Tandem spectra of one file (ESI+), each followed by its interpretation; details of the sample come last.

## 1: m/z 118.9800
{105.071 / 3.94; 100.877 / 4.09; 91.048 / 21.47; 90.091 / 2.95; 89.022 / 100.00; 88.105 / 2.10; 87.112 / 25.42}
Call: Likely inorganic or metal-containing ion. A better scan would help confirm this. (p = 0.78). Elutes at 13.2 min.

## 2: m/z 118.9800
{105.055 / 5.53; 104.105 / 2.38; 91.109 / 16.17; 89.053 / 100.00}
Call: Likely inorganic or metal-containing ion. A better scan would help confirm this. (p = 0.78). Elutes at 13.1 min.

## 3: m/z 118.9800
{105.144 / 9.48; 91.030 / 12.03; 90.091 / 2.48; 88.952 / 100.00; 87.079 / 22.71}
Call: Likely inorganic or metal-containing ion. A better scan would help confirm this. (p = 0.78). Elutes at 12.9 min.

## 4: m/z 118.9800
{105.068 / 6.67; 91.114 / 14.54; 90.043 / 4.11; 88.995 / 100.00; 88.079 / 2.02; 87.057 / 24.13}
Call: Likely inorganic or metal-containing ion. A better scan would help confirm this. (p = 0.78). Elutes at 13.0 min.

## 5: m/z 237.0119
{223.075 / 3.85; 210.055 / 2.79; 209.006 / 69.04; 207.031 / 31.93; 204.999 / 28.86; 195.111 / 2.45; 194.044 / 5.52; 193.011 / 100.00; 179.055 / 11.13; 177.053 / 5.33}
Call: Likely inorganic or metal-containing ion. A better scan would help confirm this. (p = 0.78). Elutes at 13.0 min.

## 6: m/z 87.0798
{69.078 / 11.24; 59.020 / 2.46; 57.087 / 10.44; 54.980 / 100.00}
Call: Best ion formula, uncertain: C5H11O+. A better scan would help confirm this. Much of the strong signal is not assigned to this ion. Elutes at 13.2 min.

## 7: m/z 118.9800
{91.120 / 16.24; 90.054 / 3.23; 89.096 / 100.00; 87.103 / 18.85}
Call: Likely inorganic or metal-containing ion. A better scan would help confirm this. (p = 0.78). Elutes at 13.0 min.

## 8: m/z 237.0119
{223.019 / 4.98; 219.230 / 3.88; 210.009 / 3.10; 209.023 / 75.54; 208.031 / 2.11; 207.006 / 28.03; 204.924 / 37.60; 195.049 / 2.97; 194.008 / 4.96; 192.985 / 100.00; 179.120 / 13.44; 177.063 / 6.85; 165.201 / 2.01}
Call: Likely inorganic or metal-containing ion. A better scan would help confirm this. (p = 0.78). Elutes at 13.1 min.

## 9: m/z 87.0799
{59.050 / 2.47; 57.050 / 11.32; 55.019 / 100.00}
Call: Best ion formula, uncertain: C5H11O+. Much of the strong signal is not assigned to this ion. Elutes at 13.0 min.

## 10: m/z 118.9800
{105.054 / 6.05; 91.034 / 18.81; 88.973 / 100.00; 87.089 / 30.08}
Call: Likely inorganic or metal-containing ion. A better scan would help confirm this. (p = 0.78). Elutes at 13.0 min.

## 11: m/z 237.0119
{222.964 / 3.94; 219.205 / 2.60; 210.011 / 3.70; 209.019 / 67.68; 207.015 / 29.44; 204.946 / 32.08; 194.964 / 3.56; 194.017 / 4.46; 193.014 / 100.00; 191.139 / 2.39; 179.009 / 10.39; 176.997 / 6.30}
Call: Likely inorganic or metal-containing ion. A better scan would help confirm this. (p = 0.78). Elutes at 13.1 min.

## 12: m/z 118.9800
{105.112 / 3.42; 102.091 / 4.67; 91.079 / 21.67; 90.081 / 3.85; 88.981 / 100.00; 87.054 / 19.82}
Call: Likely inorganic or metal-containing ion. A better scan would help confirm this. (p = 0.78). Elutes at 13.2 min.

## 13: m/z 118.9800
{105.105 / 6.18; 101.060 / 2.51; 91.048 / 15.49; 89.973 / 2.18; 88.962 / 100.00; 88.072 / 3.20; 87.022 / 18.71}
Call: Likely inorganic or metal-containing ion. A better scan would help confirm this. (p = 0.78). Elutes at 12.9 min.

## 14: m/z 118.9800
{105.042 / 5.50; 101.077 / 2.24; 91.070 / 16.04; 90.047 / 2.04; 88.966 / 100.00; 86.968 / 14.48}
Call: Likely inorganic or metal-containing ion. A better scan would help confirm this. (p = 0.78). Elutes at 13.0 min.

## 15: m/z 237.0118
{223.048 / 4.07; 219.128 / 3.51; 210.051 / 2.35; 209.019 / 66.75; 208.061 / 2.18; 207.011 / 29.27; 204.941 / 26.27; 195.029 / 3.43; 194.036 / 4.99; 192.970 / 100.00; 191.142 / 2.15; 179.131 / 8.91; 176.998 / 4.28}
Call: Likely inorganic or metal-containing ion. A better scan would help confirm this. (p = 0.76). Elutes at 12.9 min.

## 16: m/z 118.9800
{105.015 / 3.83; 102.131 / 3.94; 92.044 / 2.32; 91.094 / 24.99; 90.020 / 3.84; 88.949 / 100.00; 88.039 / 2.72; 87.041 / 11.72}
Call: Likely inorganic or metal-containing ion. A better scan would help confirm this. (p = 0.78). Elutes at 13.2 min.

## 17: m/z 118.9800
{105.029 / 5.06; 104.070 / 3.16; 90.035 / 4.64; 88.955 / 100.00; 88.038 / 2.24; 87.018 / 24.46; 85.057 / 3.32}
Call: Likely inorganic or metal-containing ion. A better scan would help confirm this. (p = 0.78). Elutes at 13.2 min.

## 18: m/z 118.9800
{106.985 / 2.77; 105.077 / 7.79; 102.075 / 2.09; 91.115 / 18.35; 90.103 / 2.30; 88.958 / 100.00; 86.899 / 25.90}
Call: Likely inorganic or metal-containing ion. A better scan would help confirm this. (p = 0.78). Elutes at 13.2 min.

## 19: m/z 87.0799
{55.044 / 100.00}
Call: Best ion formula, uncertain: C5H11O+. A better scan would help confirm this. Much of the strong signal is not assigned to this ion. Elutes at 13.2 min.

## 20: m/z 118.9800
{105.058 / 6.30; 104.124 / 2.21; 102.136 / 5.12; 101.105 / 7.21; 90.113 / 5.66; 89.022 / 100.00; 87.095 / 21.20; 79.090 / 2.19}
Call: Likely inorganic or metal-containing ion. A better scan would help confirm this. (p = 0.78). Elutes at 13.1 min.

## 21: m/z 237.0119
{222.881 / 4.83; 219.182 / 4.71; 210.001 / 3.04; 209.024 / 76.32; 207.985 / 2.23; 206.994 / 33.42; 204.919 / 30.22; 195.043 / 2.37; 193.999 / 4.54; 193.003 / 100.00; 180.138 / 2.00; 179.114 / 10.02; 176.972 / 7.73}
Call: Likely inorganic or metal-containing ion. A better scan would help confirm this. (p = 0.78). Elutes at 13.0 min.

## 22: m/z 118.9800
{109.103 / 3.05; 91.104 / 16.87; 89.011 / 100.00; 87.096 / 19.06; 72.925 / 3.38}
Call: Likely inorganic or metal-containing ion. A better scan would help confirm this. (p = 0.78). Elutes at 13.1 min.

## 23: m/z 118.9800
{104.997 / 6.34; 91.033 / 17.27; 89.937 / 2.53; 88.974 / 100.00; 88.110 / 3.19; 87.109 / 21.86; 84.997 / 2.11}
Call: Likely inorganic or metal-containing ion. A better scan would help confirm this. (p = 0.78). Elutes at 13.1 min.

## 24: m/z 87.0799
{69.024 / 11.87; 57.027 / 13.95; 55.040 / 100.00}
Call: Best ion formula, uncertain: C5H11O+. A better scan would help confirm this. Much of the strong signal is not assigned to this ion. Elutes at 13.1 min.

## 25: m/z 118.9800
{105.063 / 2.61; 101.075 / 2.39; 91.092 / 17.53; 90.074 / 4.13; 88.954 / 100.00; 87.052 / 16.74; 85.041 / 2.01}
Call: Likely inorganic or metal-containing ion. A better scan would help confirm this. (p = 0.78). Elutes at 13.1 min.

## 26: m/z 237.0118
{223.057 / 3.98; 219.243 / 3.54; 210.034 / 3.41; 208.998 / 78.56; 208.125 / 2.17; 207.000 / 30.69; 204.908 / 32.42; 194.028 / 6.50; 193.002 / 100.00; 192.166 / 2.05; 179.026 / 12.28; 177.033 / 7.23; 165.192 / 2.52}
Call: Likely inorganic or metal-containing ion. A better scan would help confirm this. (p = 0.78). Elutes at 12.9 min.

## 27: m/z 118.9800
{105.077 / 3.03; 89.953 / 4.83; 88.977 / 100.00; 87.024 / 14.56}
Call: Likely inorganic or metal-containing ion. A better scan would help confirm this. (p = 0.78). Elutes at 13.1 min.

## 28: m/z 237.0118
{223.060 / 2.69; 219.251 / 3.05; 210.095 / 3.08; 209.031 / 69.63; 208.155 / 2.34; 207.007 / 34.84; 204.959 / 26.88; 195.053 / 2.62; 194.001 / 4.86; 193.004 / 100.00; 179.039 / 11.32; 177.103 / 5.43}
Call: Likely inorganic or metal-containing ion. A better scan would help confirm this. (p = 0.77). Elutes at 13.0 min.

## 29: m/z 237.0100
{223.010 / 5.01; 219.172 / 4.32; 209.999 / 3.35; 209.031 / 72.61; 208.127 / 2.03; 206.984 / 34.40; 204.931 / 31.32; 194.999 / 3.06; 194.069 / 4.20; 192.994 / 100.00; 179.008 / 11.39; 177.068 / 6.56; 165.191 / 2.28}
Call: Likely inorganic or metal-containing ion. A better scan would help confirm this. (p = 0.62). Elutes at 13.0 min.

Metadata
Source: Homo sapiens
MS platform: LTQ Orbitrap Velos (Thermo Scientific)
Preparation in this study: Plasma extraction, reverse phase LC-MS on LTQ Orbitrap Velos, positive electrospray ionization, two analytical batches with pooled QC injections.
Material: maternal plasma
Project: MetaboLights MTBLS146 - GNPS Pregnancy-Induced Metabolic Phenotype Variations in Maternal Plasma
